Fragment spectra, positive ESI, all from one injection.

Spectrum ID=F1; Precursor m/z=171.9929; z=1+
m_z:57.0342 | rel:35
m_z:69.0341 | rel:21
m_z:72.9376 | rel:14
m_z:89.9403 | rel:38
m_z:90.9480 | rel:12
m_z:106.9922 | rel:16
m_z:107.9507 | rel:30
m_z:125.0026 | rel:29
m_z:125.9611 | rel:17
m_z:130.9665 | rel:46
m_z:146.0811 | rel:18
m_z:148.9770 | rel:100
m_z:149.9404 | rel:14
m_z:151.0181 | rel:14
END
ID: Probably not a sample metabolite as such: iron adduct ion, FeC4H8N2O2+. tR 63 s.

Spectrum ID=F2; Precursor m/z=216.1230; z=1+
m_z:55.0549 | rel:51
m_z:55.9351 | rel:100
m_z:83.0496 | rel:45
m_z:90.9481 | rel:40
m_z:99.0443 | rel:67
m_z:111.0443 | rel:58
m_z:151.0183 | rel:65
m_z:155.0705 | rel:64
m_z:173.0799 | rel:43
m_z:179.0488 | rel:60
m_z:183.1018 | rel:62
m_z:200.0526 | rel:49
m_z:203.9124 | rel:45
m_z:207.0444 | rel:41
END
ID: The ion is C10H18NO4+. Much of the strong signal is not assigned to this ion. tR 64 s.

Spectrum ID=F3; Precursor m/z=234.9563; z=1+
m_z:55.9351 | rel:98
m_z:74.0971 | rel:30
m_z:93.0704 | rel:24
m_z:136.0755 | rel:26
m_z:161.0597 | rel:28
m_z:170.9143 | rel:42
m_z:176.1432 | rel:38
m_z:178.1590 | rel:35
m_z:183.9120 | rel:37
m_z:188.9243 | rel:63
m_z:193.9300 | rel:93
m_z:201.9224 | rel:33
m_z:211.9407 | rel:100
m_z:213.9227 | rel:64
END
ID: Probably not a sample metabolite as such: iron adduct ion, FeC5H8N2O3Cl+. tR 65 s.

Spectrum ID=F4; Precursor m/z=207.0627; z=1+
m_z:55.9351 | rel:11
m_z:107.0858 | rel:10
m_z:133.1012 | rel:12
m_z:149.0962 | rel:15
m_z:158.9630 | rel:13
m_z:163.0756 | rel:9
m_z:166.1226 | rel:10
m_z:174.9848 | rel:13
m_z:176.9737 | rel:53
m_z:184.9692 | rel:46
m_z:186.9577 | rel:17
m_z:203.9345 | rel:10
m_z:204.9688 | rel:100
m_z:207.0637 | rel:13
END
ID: The ion is C9H12NaO4+. Another ion of the same compound would help confirm this. Much of the strong signal is not assigned to this ion. tR 65 s.

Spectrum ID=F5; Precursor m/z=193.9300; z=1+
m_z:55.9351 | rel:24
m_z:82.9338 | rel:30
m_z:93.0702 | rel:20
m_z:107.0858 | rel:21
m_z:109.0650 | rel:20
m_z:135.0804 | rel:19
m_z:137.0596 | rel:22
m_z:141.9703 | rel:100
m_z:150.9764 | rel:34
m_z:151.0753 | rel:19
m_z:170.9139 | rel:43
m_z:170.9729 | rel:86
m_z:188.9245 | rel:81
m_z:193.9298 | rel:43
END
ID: Reads as inorganic or metal-containing ion. A better scan would help confirm this. tR 66 s.

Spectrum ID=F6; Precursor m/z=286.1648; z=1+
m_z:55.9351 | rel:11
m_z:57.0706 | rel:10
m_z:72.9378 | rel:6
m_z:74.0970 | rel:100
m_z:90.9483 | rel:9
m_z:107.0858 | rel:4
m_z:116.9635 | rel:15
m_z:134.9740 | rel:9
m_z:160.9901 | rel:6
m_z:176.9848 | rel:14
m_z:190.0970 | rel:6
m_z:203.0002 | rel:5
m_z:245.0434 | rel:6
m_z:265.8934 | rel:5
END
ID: Ion formula probably C14H24NO5+. tR 66 s.
Fragment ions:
  m/z 57.0706 C4H9+
  m/z 74.0970 C4H12N+
  m/z 107.0858 C8H11+

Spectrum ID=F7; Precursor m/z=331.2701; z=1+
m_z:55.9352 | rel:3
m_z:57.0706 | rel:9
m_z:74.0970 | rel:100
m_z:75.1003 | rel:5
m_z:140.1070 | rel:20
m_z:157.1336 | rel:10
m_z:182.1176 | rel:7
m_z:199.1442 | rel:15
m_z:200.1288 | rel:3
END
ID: By mass alone: 157.1336 C8H17N2O+, 140.1070 C8H14NO+, 74.0970 C4H12N+. Ranked ion formulas (unconfirmed): C16H35N4O3+ (83% of fragment height). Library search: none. tR 66 s.

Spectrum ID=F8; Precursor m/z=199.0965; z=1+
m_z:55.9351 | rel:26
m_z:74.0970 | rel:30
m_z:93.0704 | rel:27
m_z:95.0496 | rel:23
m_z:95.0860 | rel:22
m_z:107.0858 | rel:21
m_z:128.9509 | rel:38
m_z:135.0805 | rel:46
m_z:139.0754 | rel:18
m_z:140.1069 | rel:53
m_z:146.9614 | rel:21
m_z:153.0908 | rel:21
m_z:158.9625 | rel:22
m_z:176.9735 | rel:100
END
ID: The ion is C10H15O4+. Much of the strong signal is not assigned to this ion. tR 67 s.

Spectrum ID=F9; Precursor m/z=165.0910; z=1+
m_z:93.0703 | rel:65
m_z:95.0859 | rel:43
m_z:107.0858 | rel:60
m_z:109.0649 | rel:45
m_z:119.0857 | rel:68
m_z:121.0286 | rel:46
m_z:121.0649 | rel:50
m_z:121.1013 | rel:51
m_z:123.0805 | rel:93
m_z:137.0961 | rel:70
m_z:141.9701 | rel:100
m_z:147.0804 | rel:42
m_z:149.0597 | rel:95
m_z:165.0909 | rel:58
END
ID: Losses from the precursor: CO to 137.0961, CH2O2 to 119.0857. By mass alone: 137.0961 C9H13O+, 121.0649 C8H9O+, 119.0857 C9H11+, 109.0649 C7H9O+, 107.0858 C8H11+, 95.0859 C7H11+, 93.0703 C7H9+. No formula scored well. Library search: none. tR 68 s.

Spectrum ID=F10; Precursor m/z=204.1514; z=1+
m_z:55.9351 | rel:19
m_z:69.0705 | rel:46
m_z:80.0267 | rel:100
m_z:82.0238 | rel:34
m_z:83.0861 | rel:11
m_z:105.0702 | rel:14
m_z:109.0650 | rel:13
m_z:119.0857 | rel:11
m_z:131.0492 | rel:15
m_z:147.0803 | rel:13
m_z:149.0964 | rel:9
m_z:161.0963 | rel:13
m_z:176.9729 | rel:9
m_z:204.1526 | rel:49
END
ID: By mass alone: 119.0857 C9H11+, 105.0702 C8H9+, 83.0861 C6H11+, 69.0705 C5H9+. No formula scored well. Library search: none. tR 68 s.

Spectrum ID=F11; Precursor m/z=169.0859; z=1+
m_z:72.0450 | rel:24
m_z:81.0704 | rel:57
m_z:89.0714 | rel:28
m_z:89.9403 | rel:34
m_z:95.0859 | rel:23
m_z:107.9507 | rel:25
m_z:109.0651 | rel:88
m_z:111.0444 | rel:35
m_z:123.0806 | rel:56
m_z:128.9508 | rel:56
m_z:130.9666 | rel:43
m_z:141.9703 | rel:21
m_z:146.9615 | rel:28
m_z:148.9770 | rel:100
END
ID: Likely formula C9H12O3 ([M+H]+, ion C9H13O3+). Much of the strong signal is not assigned to this ion. tR 68 s.

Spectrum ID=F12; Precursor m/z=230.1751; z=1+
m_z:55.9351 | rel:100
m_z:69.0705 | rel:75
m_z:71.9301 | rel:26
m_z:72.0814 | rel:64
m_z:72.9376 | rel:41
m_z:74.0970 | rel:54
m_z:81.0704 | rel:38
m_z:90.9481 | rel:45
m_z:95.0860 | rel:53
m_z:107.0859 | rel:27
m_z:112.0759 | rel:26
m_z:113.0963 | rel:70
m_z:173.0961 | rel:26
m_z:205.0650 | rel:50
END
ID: Ion formula probably C12H24NO3+. tR 69 s.
Fragment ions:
  m/z 69.0705 C5H9+
  m/z 81.0704 C6H9+
  m/z 95.0860 C7H11+
  m/z 107.0859 C8H11+
  m/z 113.0963 C7H13O+

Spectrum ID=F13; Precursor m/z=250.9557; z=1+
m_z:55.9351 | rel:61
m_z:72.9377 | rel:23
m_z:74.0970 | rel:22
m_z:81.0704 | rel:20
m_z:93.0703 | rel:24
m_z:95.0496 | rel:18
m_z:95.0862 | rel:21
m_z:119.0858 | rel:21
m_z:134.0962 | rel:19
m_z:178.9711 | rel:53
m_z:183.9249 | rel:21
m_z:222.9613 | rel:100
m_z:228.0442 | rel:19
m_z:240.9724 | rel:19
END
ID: Reads as inorganic or metal-containing ion. A better scan would help confirm this. tR 69 s.

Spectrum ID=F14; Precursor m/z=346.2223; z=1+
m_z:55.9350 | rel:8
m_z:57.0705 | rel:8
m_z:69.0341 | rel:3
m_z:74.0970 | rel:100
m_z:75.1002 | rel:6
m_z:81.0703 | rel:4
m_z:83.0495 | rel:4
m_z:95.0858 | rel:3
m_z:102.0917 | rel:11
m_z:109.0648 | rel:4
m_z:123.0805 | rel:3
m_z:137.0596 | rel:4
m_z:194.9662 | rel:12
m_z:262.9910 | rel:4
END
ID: Likely formula C17H31NO6 ([M+H]+, ion C17H32NO6+). tR 70 s.
Fragment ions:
  m/z 57.0705 C4H9+
  m/z 74.0970 C4H12N+
  m/z 102.0917 C5H12NO+
Structure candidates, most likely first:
  5% CC(C)CNC(=O)C=CCCC(C)OC1CC(O)C(O)C(CO)O1 as [M+H]+
  4% CC(C)CNC(=O)C=CCCC(C)OC1OC(CO)C(O)CC1O as [M+H]+
  3% CCC(C)(O)CC(C)C=CC1OC2C(C)OC(=O)C2C(O)C1O as [M+NH4]+
  88% something else

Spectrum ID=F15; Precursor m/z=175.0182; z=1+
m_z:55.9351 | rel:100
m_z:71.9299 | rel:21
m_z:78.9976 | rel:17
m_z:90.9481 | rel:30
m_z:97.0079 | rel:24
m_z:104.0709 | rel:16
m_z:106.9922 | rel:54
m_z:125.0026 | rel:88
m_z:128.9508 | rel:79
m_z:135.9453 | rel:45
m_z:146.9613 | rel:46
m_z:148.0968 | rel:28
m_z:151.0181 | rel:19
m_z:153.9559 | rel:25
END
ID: No formula scored well. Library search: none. tR 71 s.

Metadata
Source given for the study: environmental samples
Mass spectrometer: Q Exactive HF
Study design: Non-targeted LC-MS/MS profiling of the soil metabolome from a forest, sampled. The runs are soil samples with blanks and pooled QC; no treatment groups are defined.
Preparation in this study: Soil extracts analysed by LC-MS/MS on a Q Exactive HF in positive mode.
Method: positive mode LC-MS/MS, Q Exactive HF
Setting: forest
Material: forest soil
Project: Tuebingen Forest Soil Meta-Metabolome
Keywords: Soil, Meta-Metabolome
